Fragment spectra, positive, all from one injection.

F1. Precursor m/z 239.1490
> 40 %: m/z 133.0856 [C6H13O3+], 89.0593 [C4H9O2+]
10–40 %: m/z 239.1460 [C10H23O6+ precursor]
≤ 10 %: m/z 221.1520, 221.1164, 211.0749, 207.0996, 197.0955, 195.1228 [C8H19O5+ (loss of C2H4O)], 193.1581, 193.1219, 179.1057, 179.0697, 177.1116 [C8H17O4+ (loss of C2H6O2)], 165.0905, 161.0957, 151.0960 [C6H15O4+ (loss of C4H8O2)], 107.0697 [C4H11O3+]
-> [M+H]+ of C10H22O6; best candidate, uncertain: pentaethylene glycol, OCCOCCOCCOCCOCCO. Likely class: Organooxygen compounds. Confidence 0.58. RT 0.6 min.
Chance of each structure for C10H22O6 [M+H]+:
  pentaethylene glycol, OCCOCCOCCOCCOCCO (58%)
  other (42%)

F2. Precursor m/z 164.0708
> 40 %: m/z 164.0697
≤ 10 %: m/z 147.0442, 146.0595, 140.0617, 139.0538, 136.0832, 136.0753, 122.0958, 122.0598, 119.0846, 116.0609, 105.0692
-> Ion formula probably C9H10NO2+. RT 0.7 min.

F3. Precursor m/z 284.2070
> 40 %: m/z 239.1484 [C10H23O6+ (loss of C2H7N)], 133.0854 [C6H13O3+], 89.0593 [C4H9O2+]
10–40 %: m/z 252.1224, 195.1223 [C8H19O5+ (loss of C4H11NO)], 177.1113, 151.0957 [C6H15O4+], 134.0888, 90.0628
≤ 10 %: m/z 206.1187, 182.8378, 149.0580, 132.0102, 97.0871, 78.8814, 71.0928, 70.0531, 58.0152
-> Ion C12H30NO6+, likely [M+NH4]+ of C12H26O6; structure open. This scan alone may not settle the call. Confidence 0.81. RT 0.7 min.

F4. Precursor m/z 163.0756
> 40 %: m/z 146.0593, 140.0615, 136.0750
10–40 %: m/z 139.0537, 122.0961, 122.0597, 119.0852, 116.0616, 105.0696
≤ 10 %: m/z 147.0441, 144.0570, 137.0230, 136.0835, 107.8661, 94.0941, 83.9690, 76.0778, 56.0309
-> Composition C10H11O2+; not identified further. This scan alone may not settle the call. RT 0.8 min.

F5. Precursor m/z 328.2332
> 40 %: m/z 283.1736 [C12H27O7+ (loss of C2H7N)], 133.0853 [C6H13O3+], 89.0591 [C4H9O2+]
10–40 %: m/z 328.2285 [C14H34NO7+ precursor], 177.1118 [C8H17O4+], 134.0887
≤ 10 %: m/z 273.1815, 251.8810, 239.1484 [C10H23O6+ (loss of C4H11NO)], 235.9943, 195.1221 [C8H19O5+], 176.1275 [C8H18NO3+], 158.1166 [C8H16NO2+], 128.0692, 126.0906, 117.0539 [C5H9O3+], 105.8677, 98.9836
-> [M+NH4]+ of C14H30O7; best candidate, uncertain: CCOCCOCCOCCOCCOCCOCCO. Confidence 0.60. RT 0.9 min.
Chance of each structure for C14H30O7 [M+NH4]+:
  CCOCCOCCOCCOCCOCCOCCO (60%)
  other (40%)

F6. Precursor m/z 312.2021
> 40 %: m/z 117.0542 [C5H9O3+]
10–40 %: m/z 267.1438, 252.0159, 133.0862 [C6H13O3+], 103.0756 [C5H11O2+]
≤ 10 %: m/z 280.2307, 280.1565, 267.2957, 262.2668, 215.0494, 194.0806, 175.0982, 149.9895, 149.1894, 96.9439, 89.0596 [C4H9O2+], 88.0633, 71.9984
-> Ion C13H30NO7+, likely [M+NH4]+ of C13H26O7; structure open. This scan alone may not settle the call. Confidence 0.83. RT 1.0 min.
Chance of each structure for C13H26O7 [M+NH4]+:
  CCOCCOCCOCCOCCOCC(=O)OC (6%)
  CCOC(=O)CCOCCOCCOCCOCCO (6%)
  other (88%)

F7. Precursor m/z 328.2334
> 40 %: m/z 283.1738 [C12H27O7+ (loss of C2H7N)], 133.0853 [C6H13O3+], 89.0591 [C4H9O2+]
10–40 %: m/z 177.1116 [C8H17O4+], 176.1280 [C8H18NO3+]
≤ 10 %: m/z 296.0997, 263.9158, 239.1461, 213.8725, 185.0158, 182.1548, 171.7996, 134.0896, 117.0547 [C5H9O3+], 107.0703 [C4H11O3+], 98.9840, 95.9539, 70.0316
-> [M+NH4]+ of C14H30O7; best candidate, uncertain: CCOCCOCCOCCOCCOCCOCCO. Likely class: Organooxygen compounds. Confidence 0.60. RT 1.3 min.
Chance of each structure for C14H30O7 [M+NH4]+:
  CCOCCOCCOCCOCCOCCOCCO (60%)
  other (40%)

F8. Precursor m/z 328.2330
> 40 %: m/z 283.1746 [C12H27O7+ (loss of C2H7N)], 133.0853 [C6H13O3+], 89.0592 [C4H9O2+]
10–40 %: m/z 296.0974, 178.1653, 177.1112 [C8H17O4+], 158.1166 [C8H16NO2+], 134.0888, 98.9836
≤ 10 %: m/z 319.2013, 315.1391, 243.2101, 133.9786, 126.0905, 117.0539 [C5H9O3+], 90.0630, 73.9131
-> [M+NH4]+ of C14H30O7; best candidate, uncertain: CCOCCOCCOCCOCCOCCOCCO. Confidence 0.59. RT 1.8 min.
Chance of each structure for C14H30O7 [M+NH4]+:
  CCOCCOCCOCCOCCOCCOCCO (59%)
  other (41%)

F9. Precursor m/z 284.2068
> 40 %: m/z 239.1480 [C10H23O6+ (loss of C2H7N)], 133.0853 [C6H13O3+], 89.0592 [C4H9O2+]
10–40 %: m/z 252.1221, 177.1116, 134.0886
≤ 10 %: m/z 284.2075 [C12H30NO6+ precursor], 240.9380, 239.1270, 232.0713, 217.1040, 195.1230, 188.0953, 151.0958 [C6H15O4+], 128.0664, 107.9819, 90.0627, 63.9689
-> Ion formula probably C12H30NO6+. This scan alone may not settle the call. Confidence 0.75. RT 2.0 min.

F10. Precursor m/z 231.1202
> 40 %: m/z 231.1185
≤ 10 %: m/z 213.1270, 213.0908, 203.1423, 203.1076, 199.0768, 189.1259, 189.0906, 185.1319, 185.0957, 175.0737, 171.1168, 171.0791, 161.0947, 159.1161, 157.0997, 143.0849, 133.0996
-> Composition C9H20NaO5+; not identified further. Another ion of the same compound would help confirm this. RT 2.2 min.

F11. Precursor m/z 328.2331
> 40 %: m/z 283.1733 [C12H27O7+ (loss of C2H7N)], 133.0853 [C6H13O3+], 89.0590 [C4H9O2+]
10–40 %: m/z 328.2289 [C14H34NO7+ precursor], 195.1225 [C8H19O5+], 177.1119 [C8H17O4+], 98.9837, 90.0626
≤ 10 %: m/z 310.2370, 268.0985, 239.1489, 173.9826, 126.0907, 117.0533 [C5H9O3+], 107.0703 [C4H11O3+], 93.9474, 50.9310
-> [M+NH4]+ of C14H30O7; best candidate, uncertain: CCOCCOCCOCCOCCOCCOCCO. Likely class: Organooxygen compounds. Confidence 0.61. RT 2.2 min.
Chance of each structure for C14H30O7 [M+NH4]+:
  CCOCCOCCOCCOCCOCCOCCO (61%)
  other (39%)

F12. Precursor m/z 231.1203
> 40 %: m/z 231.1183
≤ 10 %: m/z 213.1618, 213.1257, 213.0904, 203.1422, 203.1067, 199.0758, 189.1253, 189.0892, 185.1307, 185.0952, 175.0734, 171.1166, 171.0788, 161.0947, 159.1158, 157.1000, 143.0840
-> Composition C9H20NaO5+; not identified further. Another ion of the same compound would help confirm this. RT 2.6 min.

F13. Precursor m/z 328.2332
> 40 %: m/z 283.1736 [C12H27O7+ (loss of C2H7N)], 133.0851 [C6H13O3+], 89.0591 [C4H9O2+]
10–40 %: m/z 177.1117 [C8H17O4+]
≤ 10 %: m/z 271.9614, 264.8618, 239.1466, 233.0414, 230.8503, 161.9651, 145.9917, 135.0365, 117.0538 [C5H9O3+], 107.0696 [C4H11O3+], 98.9837, 92.8866, 56.0276, 52.0162
-> [M+NH4]+ of C14H30O7; best candidate, uncertain: CCOCCOCCOCCOCCOCCOCCO. Confidence 0.61. RT 2.6 min.
Chance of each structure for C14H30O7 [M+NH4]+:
  CCOCCOCCOCCOCCOCCOCCO (61%)
  other (39%)

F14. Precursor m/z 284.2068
> 40 %: m/z 239.1485 [C10H23O6+ (loss of C2H7N)], 133.0855 [C6H13O3+], 89.0591 [C4H9O2+]
10–40 %: m/z 177.1124, 151.0966 [C6H15O4+]
≤ 10 %: m/z 273.8178, 252.2035, 252.1219, 202.1652, 195.1232, 165.1107 [C7H17O4+], 143.0324, 141.1075, 134.0885, 114.8444, 109.9781, 90.0628, 73.9321
-> Ion formula probably C12H30NO6+. This spectrum alone may not be enough to confirm it. Confidence 0.68. RT 2.7 min.

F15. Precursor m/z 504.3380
> 40 %: m/z 133.0853 [C6H13O3+], 89.0591 [C4H9O2+]
10–40 %: m/z 177.1119 [C8H17O4+]
≤ 10 %: m/z 401.4723, 369.7021, 341.2756, 303.0292, 286.8860, 212.8223, 174.0396, 170.9272, 168.1062, 165.0526, 131.0692 [C6H11O3+], 107.8581, 107.0699 [C4H11O3+], 104.9856, 66.8940
-> [M+NH4]+ of C22H46O11; best candidate, uncertain: CCOCCOCCOCCOCCOCCOCCOCCOCCOCCOCCO. Likely class: Organooxygen compounds. Confidence 0.60. RT 3.7 min.
Chance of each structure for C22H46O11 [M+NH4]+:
  CCOCCOCCOCCOCCOCCOCCOCCOCCOCCOCCO (60%)
  OCCOCCOCCOCCOCCCCOCCOCCOCCOCCOCCO (3%)
  other (37%)

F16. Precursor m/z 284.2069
> 40 %: m/z 239.1479 [C10H23O6+ (loss of C2H7N)], 133.0853 [C6H13O3+], 89.0591 [C4H9O2+]
10–40 %: m/z 252.1216, 177.1107
≤ 10 %: m/z 193.9739, 183.9230, 175.2285, 136.0983, 100.0347, 93.0086, 90.0625, 85.9745, 75.9491, 65.0867, 61.0518
-> Ion formula probably C12H30NO6+. Another ion of the same compound would help confirm this. Confidence 0.52. RT 3.7 min.

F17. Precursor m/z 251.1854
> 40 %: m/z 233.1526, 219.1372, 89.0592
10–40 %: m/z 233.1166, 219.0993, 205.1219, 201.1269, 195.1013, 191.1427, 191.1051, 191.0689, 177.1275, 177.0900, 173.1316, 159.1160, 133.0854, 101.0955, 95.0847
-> [M+H]+ of C12H26O5; a weak lead is Tetraethyleneglycol monobutyl ether, CCCCOCCOCCOCCOCCO or something close to it. RT 4.0 min.

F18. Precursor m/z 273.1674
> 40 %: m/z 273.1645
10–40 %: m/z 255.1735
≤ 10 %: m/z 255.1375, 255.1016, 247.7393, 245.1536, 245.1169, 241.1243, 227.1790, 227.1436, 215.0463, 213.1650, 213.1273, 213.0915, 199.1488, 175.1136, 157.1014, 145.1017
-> Composition C12H26NaO5+; not identified further. Another ion of the same compound would help confirm this. RT 4.0 min.

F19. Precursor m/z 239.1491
> 40 %: m/z 133.0852 [C6H13O3+], 89.0591 [C4H9O2+]
≤ 10 %: m/z 221.1539, 221.1138, 207.1372, 207.0990, 195.1213 [C8H19O5+ (loss of C2H4O)], 193.1211, 189.1261, 179.1058, 179.0696, 177.1128, 165.0907, 161.0952, 151.0956 [C6H15O4+ (loss of C4H8O2)], 147.1161, 125.0586, 107.0696 [C4H11O3+]
-> [M+H]+ of C10H22O6; best candidate, uncertain: pentaethylene glycol, OCCOCCOCCOCCOCCO. Likely class: Organooxygen compounds. Confidence 0.59. RT 4.7 min.
Chance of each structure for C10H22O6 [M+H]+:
  pentaethylene glycol, OCCOCCOCCOCCOCCO (59%)
  other (41%)

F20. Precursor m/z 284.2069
> 40 %: m/z 239.1479 [C10H23O6+ (loss of C2H7N)], 133.0853 [C6H13O3+], 89.0592 [C4H9O2+]
10–40 %: m/z 252.1232, 177.1113, 90.0626
≤ 10 %: m/z 257.7459, 252.7717, 230.1174, 209.1166, 208.9773, 169.0686, 165.8985, 158.8040, 151.0956 [C6H15O4+], 117.8670, 103.9915
-> Ion formula probably C12H30NO6+. This spectrum alone may not be enough to confirm it. Confidence 0.68. RT 5.0 min.

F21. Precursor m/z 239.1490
> 40 %: m/z 133.0853 [C6H13O3+], 89.0591 [C4H9O2+]
10–40 %: m/z 239.1457 [C10H23O6+ precursor]
≤ 10 %: m/z 221.1536, 221.1173, 211.1117, 207.1366, 207.0999, 195.1224 [C8H19O5+ (loss of C2H4O)], 179.1056, 179.0698, 177.1115 [C8H17O4+ (loss of C2H6O2)], 165.0909, 161.0958, 151.0961 [C6H15O4+ (loss of C4H8O2)], 137.0957, 125.0598 [C7H9O2+], 107.0694 [C4H11O3+]
-> [M+H]+ of C10H22O6; best candidate, uncertain: pentaethylene glycol, OCCOCCOCCOCCOCCO. Likely class: Organooxygen compounds. Confidence 0.59. RT 5.1 min.
Chance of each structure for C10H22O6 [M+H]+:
  pentaethylene glycol, OCCOCCOCCOCCOCCO (59%)
  other (41%)

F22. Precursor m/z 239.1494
> 40 %: m/z 133.0855 [C6H13O3+], 89.0593 [C4H9O2+]
10–40 %: m/z 239.1457 [C10H23O6+ precursor]
≤ 10 %: m/z 221.1546, 221.1175, 207.1027, 195.1228, 193.1223, 189.0919, 179.1066, 179.0702, 177.1124 [C8H17O4+ (loss of C2H6O2)], 175.1121, 161.1326, 161.0963, 151.0967 [C6H15O4+ (loss of C4H8O2)], 125.0596 [C7H9O2+], 107.0701 [C4H11O3+]
-> [M+H]+ of C10H22O6; a weak lead is pentaethylene glycol, OCCOCCOCCOCCOCCO or something close to it. This scan alone may not settle the call. Confidence 0.54. RT 5.8 min.
Chance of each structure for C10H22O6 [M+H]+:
  pentaethylene glycol, OCCOCCOCCOCCOCCO (46%)
  other (54%)

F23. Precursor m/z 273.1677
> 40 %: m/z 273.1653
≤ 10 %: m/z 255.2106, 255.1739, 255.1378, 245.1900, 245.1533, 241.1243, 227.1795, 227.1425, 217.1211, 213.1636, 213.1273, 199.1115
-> Composition C12H26NaO5+; not identified further. Another ion of the same compound would help confirm this. RT 5.9 min.

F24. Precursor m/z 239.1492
> 40 %: m/z 133.0855 [C6H13O3+], 89.0592 [C4H9O2+]
10–40 %: m/z 239.1459 [C10H23O6+ precursor], 207.1005
≤ 10 %: m/z 221.1529, 221.1160, 211.1106, 195.1213, 193.1217, 179.1055, 179.0695, 177.1113 [C8H17O4+ (loss of C2H6O2)], 165.0905, 161.0955, 151.0957 [C6H15O4+ (loss of C4H8O2)], 151.0747, 107.0697 [C4H11O3+], 105.0701
-> [M+H]+ of C10H22O6; best candidate, uncertain: pentaethylene glycol, OCCOCCOCCOCCOCCO. Confidence 0.59. RT 6.6 min.
Chance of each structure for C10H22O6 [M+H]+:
  pentaethylene glycol, OCCOCCOCCOCCOCCO (59%)
  other (41%)

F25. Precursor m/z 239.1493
> 40 %: m/z 133.0855 [C6H13O3+], 89.0593 [C4H9O2+]
10–40 %: m/z 239.1457 [C10H23O6+ precursor]
≤ 10 %: m/z 221.1522, 221.1174, 207.1391, 207.1018, 197.1344, 197.0813, 195.1217, 193.1227, 179.1057, 179.0706, 177.1127, 165.0913, 161.0964, 151.0968, 107.0693 [C4H11O3+]
-> [M+H]+ of C10H22O6; a weak lead is pentaethylene glycol, OCCOCCOCCOCCOCCO or something close to it. This scan alone may not settle the call. Confidence 0.54. RT 7.0 min.
Chance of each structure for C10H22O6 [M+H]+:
  pentaethylene glycol, OCCOCCOCCOCCOCCO (39%)
  other (61%)

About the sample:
Mass spectrometer: LTQ Orbitrap Elite
Run type: blank
Project: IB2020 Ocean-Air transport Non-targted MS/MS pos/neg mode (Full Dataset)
